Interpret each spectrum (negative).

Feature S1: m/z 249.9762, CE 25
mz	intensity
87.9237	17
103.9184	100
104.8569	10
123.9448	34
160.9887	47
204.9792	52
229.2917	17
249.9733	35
Reads as inorganic or metal-containing ion. Confidence 0.80. Retention time: 11.1 min.

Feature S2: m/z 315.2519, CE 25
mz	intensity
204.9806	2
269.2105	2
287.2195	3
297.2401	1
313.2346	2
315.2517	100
Likely formula C18H36O4 ([M-H]-, ion C18H35O4-). Retention time: 11.1 min.

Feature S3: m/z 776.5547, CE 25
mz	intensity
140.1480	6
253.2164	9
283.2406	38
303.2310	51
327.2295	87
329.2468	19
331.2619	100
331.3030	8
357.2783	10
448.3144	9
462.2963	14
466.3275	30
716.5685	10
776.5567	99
A weak lead: PE O-40:6, C45H80NO7P, [M-H]-. Confidence 0.51. Retention time: 11.1 min.
Fragment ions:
  776.5567 = C45H79NO7P- precursor
  466.3275 = C23H49NO6P-
  462.2963 = C23H45NO6P-
  331.2619 = C22H35O2-
  329.2468 = C22H33O2-
  327.2295 = C22H31O2-
  303.2310 = C20H31O2-
  283.2406 = C21H31-
  253.2164 = C16H29O2-

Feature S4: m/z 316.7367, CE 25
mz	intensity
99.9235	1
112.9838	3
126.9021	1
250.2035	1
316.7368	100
Reads as inorganic or metal-containing ion. Confidence 0.65. Retention time: 11.1 min.

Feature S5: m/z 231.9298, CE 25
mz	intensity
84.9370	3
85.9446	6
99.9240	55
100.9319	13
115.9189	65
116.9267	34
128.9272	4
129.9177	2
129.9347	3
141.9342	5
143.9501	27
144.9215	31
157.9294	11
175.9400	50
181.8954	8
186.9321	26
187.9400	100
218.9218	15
Reads as inorganic or metal-containing ion. Confidence 0.80. Retention time: 11.1 min.

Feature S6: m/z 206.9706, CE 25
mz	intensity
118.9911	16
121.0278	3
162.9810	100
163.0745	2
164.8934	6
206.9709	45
Reads as inorganic or metal-containing ion. A better scan would help confirm this. Confidence 0.78. Retention time: 11.1 min.

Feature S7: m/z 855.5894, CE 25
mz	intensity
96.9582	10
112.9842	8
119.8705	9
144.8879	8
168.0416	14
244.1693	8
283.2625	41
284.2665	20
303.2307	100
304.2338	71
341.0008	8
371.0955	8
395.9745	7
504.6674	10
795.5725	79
Lipid PC 38:4 (C46H84NO8P, [M+HCOO]-); chains and positions are not fixed. The selected precursor is its M+1 isotope peak. Confidence 0.91. Retention time: 11.1 min.

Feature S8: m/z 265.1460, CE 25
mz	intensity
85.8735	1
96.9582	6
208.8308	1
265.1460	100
Ion formula C12H25O4S-; adduct and structure open. A better scan would help confirm this. Retention time: 11.2 min.

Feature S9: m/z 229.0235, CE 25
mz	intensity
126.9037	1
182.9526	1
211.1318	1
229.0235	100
Reads as inorganic or metal-containing ion. A better scan would help confirm this. Confidence 0.78. Retention time: 11.2 min.

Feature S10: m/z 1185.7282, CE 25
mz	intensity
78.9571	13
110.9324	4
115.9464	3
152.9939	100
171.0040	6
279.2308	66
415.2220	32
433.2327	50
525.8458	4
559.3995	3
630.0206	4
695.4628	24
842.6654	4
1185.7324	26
Likely formula C63H112O16P2 ([M-H]-, ion C63H111O16P2-). Class: Glycerophospholipids. Confidence 0.74. Retention time: 11.2 min.
Fragment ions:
  1185.7324 = C63H111O16P2- precursor
  433.2327 = C21H38O7P-
  415.2220 = C21H36O6P-
  279.2308 = C18H31O2-
  152.9939 = C3H6O5P-
Ranked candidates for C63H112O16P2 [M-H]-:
  CCCCCC=CCC=CCCCCCCCC(=O)OCC(O)COP(=O)(O)OCC(O)COP(=O)(O)OCC(COC(=O)CCCCCCCC=CCC=CCCCCC)OC(=O)CCCCCCCC=CCC=CCCCCC: 0.43
  1,2,2'-trilinoleoyl-,1'-monolysocardiolipin, CCCCCC=CCC=CCCCCCCCC(=O)OCC(COP(=O)(O)OCC(O)COP(=O)(O)OCC(CO)OC(=O)CCCCCCCC=CCC=CCCCCC)OC(=O)CCCCCCCC=CCC=CCCCCC: 0.15
  other: 0.42

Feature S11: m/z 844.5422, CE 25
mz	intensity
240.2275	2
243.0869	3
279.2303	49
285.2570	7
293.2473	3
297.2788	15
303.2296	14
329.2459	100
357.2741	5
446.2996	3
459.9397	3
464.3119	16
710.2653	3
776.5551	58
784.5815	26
A weak lead: PE O-42:9, C47H78NO7P, [M+HCOO]-. Confidence 0.66. Retention time: 11.2 min.
Fragment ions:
  464.3119 = C23H47NO6P-
  329.2459 = C22H33O2-
  285.2570 = C21H33-
  279.2303 = C18H31O2-

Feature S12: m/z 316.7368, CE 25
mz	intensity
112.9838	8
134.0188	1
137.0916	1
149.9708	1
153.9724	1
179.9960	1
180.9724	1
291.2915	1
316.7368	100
Reads as inorganic or metal-containing ion. Confidence 0.65. Retention time: 11.2 min.

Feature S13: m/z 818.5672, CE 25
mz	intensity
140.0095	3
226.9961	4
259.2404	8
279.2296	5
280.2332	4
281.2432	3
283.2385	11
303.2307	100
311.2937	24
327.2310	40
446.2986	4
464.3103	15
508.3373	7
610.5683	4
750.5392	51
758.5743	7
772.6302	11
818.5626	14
A weak lead: PE 42:6, C47H82NO8P, [M-H]-. A better scan would help confirm this. Confidence 0.57. The spectrum may be mixed. Retention time: 11.2 min.
Fragment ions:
  818.5626 = C47H81NO8P- precursor
  750.5392 = C43H77NO7P- loss of C4H4O
  508.3373 = C25H51NO7P-
  464.3103 = C23H47NO6P-
  327.2310 = C22H31O2-
  311.2937 = C20H39O2-
  303.2307 = C20H31O2-
  259.2404 = C19H31-

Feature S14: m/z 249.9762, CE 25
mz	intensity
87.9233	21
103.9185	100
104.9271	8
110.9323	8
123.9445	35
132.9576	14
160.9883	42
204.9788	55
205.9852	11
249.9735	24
Reads as inorganic or metal-containing ion. Confidence 0.80. Retention time: 11.3 min.

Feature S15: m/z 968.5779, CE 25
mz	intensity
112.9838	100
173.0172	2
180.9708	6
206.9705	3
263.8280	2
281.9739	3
Ion formula probably C49H86F3NO12P-. This ion alone may not settle the call. Confidence 0.88. Retention time: 11.3 min.
Fragment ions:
  180.9708 = CH4F2O6P-

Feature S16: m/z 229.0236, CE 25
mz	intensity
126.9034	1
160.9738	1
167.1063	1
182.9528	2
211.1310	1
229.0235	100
Reads as inorganic or metal-containing ion. Confidence 0.80. Retention time: 11.3 min.

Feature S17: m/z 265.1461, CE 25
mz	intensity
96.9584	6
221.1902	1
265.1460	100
Reads as inorganic or metal-containing ion. A better scan would help confirm this. Confidence 0.78. Retention time: 11.3 min.

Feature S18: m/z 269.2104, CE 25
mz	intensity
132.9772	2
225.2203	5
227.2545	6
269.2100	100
Ion formula C16H29O3-; adduct and structure open. A better scan would help confirm this. Retention time: 11.3 min.

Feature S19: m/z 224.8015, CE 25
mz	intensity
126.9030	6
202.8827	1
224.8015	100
Reads as inorganic or metal-containing ion. A better scan would help confirm this. Confidence 0.78. Retention time: 11.3 min.

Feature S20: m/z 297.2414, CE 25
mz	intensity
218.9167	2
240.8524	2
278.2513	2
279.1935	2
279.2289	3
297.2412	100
Ion formula probably C18H33O3-. A better scan would help confirm this. Retention time: 11.3 min.

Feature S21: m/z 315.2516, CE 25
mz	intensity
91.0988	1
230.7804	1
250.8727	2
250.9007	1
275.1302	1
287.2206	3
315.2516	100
Ion formula probably C18H35O4-. A better scan would help confirm this. Retention time: 11.3 min.

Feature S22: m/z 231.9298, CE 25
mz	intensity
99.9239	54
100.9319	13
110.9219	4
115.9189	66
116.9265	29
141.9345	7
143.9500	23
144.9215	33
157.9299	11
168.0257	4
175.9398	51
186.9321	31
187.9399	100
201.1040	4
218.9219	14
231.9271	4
Reads as inorganic or metal-containing ion. Confidence 0.80. Retention time: 11.3 min.

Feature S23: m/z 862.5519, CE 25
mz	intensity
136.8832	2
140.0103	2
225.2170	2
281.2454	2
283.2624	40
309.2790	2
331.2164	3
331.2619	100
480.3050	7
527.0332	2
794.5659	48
Likely the lipid PE 40:4 (C45H82NO8P, [M-H+HCOONa]-). This ion alone may not settle the call. Confidence 0.80. Retention time: 11.4 min.
Fragment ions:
  794.5659 = C45H81NO8P- loss of CHNaO2
  331.2619 = C22H35O2-
  283.2624 = C18H35O2-

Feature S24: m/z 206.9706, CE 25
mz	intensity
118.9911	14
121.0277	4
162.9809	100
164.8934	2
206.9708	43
Reads as inorganic or metal-containing ion. A better scan would help confirm this. Confidence 0.74. Retention time: 11.4 min.

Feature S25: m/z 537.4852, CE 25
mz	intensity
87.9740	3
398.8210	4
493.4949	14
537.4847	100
Likely formula C34H66O4 ([M-H]-, ion C34H65O4-). Class: Fatty Acyls. Confidence 0.78. Retention time: 11.4 min.
Fragment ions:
  537.4847 = C34H65O4- precursor
  493.4949 = C33H65O2- loss of CO2
Ranked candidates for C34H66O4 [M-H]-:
  2,5-di(tetradecyl)hexanedioic acid, CCCCCCCCCCCCCCC(CCC(CCCCCCCCCCCCCC)C(=O)O)C(=O)O: 0.07
  2,25-dibutylhexacosanedioic acid, CCCCC(CCCCCCCCCCCCCCCCCCCCCCC(CCCC)C(=O)O)C(=O)O: 0.06
  2-hexadecyl-3-tetradecylbutanedioic acid, CCCCCCCCCCCCCCCCC(C(=O)O)C(CCCCCCCCCCCCCC)C(=O)O: 0.04
  other: 0.83

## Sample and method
Acquired on: Thermo Q Exactive Plus Orbitrap
Run type: pooled QC
Method: negative mode, reversed phase C18
Sample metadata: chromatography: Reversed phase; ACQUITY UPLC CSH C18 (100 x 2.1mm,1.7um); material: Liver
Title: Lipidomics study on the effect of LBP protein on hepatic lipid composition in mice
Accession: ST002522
